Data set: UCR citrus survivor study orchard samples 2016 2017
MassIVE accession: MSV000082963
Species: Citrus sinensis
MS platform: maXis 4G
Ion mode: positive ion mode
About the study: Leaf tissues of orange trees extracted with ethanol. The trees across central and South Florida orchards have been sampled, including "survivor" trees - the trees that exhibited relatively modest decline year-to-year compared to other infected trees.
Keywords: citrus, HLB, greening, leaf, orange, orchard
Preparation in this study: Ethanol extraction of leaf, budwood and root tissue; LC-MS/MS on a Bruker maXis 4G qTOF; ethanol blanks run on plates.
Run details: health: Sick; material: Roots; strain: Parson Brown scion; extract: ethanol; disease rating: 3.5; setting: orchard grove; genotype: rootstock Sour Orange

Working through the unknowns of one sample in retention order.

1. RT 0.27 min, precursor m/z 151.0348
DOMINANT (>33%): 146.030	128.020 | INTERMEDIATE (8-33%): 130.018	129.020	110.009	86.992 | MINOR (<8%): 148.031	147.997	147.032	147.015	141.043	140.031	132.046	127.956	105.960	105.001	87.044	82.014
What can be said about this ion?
Probably not a sample metabolite as such: magnesium adduct ion, MgC5H7N2O2+.

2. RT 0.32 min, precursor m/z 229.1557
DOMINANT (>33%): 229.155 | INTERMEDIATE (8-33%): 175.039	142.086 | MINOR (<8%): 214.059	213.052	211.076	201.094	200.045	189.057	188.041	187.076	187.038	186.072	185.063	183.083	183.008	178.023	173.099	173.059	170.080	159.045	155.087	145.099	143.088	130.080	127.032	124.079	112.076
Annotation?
Ion formula probably C11H21N2O3+. This scan alone may not settle the call.

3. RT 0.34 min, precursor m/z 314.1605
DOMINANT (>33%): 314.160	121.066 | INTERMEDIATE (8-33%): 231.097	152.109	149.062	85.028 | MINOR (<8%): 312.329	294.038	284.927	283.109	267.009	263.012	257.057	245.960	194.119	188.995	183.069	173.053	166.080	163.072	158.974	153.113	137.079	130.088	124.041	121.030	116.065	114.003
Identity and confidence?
The ion is C15H24NO6+. This scan alone may not settle the call.
Peaks: 314.160 precursor; 194.119 C11H16NO2+; 130.088 C6H12NO2+; 121.066 C8H9O+; 121.030 C7H5O2+; 85.028 C4H5O2+

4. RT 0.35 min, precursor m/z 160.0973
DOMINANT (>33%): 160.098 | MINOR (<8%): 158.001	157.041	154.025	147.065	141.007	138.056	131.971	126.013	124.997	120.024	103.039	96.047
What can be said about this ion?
Ion formula probably C7H14NO3+. This scan alone may not settle the call.

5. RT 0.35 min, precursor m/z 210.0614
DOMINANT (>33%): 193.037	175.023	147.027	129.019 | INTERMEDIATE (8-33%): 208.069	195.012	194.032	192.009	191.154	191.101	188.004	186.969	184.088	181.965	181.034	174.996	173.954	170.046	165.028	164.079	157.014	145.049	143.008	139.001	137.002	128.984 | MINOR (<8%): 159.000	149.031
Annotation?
The ion is C6H12NO7+.

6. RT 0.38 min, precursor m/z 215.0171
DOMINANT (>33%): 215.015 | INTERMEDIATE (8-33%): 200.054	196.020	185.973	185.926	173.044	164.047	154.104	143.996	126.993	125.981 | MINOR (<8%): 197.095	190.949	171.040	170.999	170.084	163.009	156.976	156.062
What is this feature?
Ion formula probably C6H8NaO7+. Another ion of the same compound would help confirm this.

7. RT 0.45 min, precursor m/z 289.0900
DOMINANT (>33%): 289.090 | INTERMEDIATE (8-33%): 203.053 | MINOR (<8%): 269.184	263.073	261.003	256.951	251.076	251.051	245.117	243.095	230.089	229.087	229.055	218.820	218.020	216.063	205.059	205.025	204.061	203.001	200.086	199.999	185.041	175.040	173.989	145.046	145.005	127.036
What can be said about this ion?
C10H18NaO8+; most likely C10H18O8 as [M+Na]+. No structure assigned. This scan alone may not settle the call.
Structure candidates for C10H18O8 [M+Na]+, most likely first: CC(C)(OC1OC(CO)C(O)C(O)C1O)C(=O)O, p=0.45; none of these, p=0.55
Peaks: 289.090 precursor; 263.073 C8H16NaO8+ loss of C2H2; 203.053 C6H12NaO6+ loss of C4H6O2; 145.046 C4H10NaO4+; 127.036 C4H8NaO3+

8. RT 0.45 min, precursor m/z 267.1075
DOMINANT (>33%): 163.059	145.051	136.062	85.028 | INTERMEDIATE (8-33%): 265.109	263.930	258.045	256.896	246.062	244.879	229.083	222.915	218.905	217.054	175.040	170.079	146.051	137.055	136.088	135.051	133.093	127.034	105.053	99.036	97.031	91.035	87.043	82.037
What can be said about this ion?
Neutral losses: C6H12O6 to 87.043. By mass alone: 87.043 C4H7O2+. Tentative formulas, best first: C11H15N4O4+, score 0.09.

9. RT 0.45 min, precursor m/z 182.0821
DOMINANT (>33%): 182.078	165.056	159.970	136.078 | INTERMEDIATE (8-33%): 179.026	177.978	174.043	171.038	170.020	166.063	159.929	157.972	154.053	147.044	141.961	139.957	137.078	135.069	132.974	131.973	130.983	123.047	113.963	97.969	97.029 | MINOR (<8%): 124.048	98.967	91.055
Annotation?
Neutral losses: NH3 to 165.056, CH2O2 to 136.078. By mass alone: 91.055 C7H7+.

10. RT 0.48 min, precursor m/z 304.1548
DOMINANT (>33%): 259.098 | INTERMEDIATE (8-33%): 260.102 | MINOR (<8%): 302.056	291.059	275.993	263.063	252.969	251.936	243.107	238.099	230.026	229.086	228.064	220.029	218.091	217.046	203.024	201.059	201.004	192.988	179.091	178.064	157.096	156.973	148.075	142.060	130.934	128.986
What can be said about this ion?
Ion formula probably C17H22NO4+.
Peaks: 259.098 C15H15O4+ loss of C2H7N; 229.086 C14H13O3+ loss of C3H9NO; 148.075 C9H10NO+

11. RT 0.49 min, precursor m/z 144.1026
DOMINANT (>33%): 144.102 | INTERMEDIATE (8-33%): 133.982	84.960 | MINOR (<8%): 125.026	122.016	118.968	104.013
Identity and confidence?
Ion formula probably C7H14NO2+.

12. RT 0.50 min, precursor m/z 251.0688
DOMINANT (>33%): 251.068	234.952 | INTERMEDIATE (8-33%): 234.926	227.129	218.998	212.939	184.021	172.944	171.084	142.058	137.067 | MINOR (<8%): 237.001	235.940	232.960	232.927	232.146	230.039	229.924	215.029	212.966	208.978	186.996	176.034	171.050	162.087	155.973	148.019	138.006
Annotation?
Ion formula probably C14H12NaO3+. Another ion of the same compound would help confirm this.

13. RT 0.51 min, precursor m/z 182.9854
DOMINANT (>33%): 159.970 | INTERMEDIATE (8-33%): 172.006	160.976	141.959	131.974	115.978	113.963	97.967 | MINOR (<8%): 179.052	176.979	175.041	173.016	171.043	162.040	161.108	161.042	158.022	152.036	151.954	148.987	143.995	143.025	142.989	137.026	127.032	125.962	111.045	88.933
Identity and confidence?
Likely inorganic or metal-containing ion.

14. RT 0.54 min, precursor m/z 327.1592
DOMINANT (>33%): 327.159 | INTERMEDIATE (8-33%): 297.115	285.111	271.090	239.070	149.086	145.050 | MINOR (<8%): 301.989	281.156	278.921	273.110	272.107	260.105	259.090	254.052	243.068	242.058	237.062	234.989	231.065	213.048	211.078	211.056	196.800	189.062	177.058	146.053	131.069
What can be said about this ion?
The ion is C20H23O4+.

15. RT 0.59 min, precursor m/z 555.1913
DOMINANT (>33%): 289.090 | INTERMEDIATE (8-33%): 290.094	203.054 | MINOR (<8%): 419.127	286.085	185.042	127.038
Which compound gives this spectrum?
Ion formula probably C20H36NaO16+.
Peaks: 203.054 C6H12NaO6+; 185.042 C6H10NaO5+; 127.038 C4H8NaO3+

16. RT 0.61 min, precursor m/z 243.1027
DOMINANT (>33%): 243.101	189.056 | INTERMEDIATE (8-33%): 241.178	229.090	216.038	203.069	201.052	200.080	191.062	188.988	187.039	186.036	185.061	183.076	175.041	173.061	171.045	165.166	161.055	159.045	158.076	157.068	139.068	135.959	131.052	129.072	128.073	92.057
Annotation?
The ion is C15H15O3+.

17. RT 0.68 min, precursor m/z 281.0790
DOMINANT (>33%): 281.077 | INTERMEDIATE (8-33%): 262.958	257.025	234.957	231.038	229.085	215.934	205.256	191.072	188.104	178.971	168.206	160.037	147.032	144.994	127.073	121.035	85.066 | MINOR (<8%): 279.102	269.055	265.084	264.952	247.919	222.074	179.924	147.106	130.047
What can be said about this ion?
The ion is C15H14NaO4+. Another ion of the same compound would help confirm this.

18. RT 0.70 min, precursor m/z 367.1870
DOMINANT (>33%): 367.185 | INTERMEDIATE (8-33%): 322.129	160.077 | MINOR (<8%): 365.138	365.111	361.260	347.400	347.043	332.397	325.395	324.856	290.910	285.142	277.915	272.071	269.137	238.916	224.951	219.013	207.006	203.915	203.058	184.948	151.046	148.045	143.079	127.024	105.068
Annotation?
The ion is C18H27N2O6+. This scan alone may not settle the call.

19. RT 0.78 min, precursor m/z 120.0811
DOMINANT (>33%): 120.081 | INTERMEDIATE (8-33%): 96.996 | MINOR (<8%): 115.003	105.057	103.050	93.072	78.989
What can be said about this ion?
Ion formula probably C8H10N+.
